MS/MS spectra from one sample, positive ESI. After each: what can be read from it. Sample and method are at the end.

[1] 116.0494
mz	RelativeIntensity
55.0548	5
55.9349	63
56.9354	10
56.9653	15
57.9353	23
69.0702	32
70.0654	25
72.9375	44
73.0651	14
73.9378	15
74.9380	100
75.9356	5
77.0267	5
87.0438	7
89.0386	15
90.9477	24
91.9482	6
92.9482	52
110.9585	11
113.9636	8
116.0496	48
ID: Losses from the precursor: HCN to 89.0386. Fragments with one fitting formula: 89.0386 C7H5+. No confident formula. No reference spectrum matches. Elutes at 99 s.

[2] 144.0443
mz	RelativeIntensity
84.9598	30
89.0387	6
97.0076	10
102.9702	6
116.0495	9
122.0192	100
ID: Ion formula probably C9H6NO+. This ion alone may not settle the call. Much of the strong signal is not assigned to this ion. Elutes at 99 s.

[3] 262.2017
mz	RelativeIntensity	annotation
56.0501	5	C3H6N+
64.9779	5
73.0754	5
74.0603	76	C3H8NO+
81.0700	6	C6H9+
93.1033	5
123.0432	8	C7H7O2+
141.1589	5
147.1171	7	C11H15+
149.0598	73
237.9200	6
244.1915	27	C13H26NO3+ loss of H2O
262.2012	100	C13H28NO4+ precursor
ID: Ion C13H28NO4+, likely [M+H]+ of C13H27NO4; structure open. A better scan would help confirm this. Estimated probability 0.78. Elutes at 144 s.

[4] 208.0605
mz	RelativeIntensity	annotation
66.0010	5
149.0600	13	C9H9O2+ loss of CHNO2
162.0550	100	C9H8NO2+ loss of CH2O2
208.0608	13	C10H10NO4+ precursor
ID: Ion C10H10NO4+, likely [M+H]+ of C10H9NO4; structure open. Estimated probability 0.72. Elutes at 83 s.
Chance of each structure for C10H9NO4 [M+H]+: 6,8-dihydroxy-3,4-dihydroisoquinoline-3-carboxylic acid, O=C(O)C1Cc2cc(O)cc(O)c2C=N1 0.11; other 0.89

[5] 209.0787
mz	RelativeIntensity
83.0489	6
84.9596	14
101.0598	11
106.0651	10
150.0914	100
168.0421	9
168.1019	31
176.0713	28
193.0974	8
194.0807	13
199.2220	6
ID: Fragments with one fitting formula: 106.0651 C7H8N+, 101.0598 C5H9O2+, 83.0489 C5H7O+. No confident formula. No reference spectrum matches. Elutes at 109 s.

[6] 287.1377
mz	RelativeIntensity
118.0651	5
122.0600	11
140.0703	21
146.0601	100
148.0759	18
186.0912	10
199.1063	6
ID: Fragments with one fitting formula: 140.0703 C7H10NO2+, 122.0600 C7H8NO+, 118.0651 C8H8N+. No confident formula. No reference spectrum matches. Elutes at 130 s.

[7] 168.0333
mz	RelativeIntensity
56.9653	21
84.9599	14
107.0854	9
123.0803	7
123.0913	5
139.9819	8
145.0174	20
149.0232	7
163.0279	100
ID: No confident formula. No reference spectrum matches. Elutes at 62 s.

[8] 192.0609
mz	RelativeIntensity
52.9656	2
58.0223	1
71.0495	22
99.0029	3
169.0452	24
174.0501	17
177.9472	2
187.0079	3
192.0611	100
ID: Losses from the precursor: H2O to 174.0501. No confident formula. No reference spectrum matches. Elutes at 62 s.

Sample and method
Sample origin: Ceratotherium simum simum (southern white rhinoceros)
MS platform: Q Exactive
Preparation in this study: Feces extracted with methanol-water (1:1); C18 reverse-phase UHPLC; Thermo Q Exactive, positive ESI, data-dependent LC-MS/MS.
This injection: method: C18 reverse phase, positive ESI, Q Exactive; sex: female; material: feces; extract: methanol-water (1:1); health: healthy; setting: zoo; latitude and longitude as deposited: 32.88 N, 117.23 W
Project: SD Zoo - Rhino fecal samples 2019
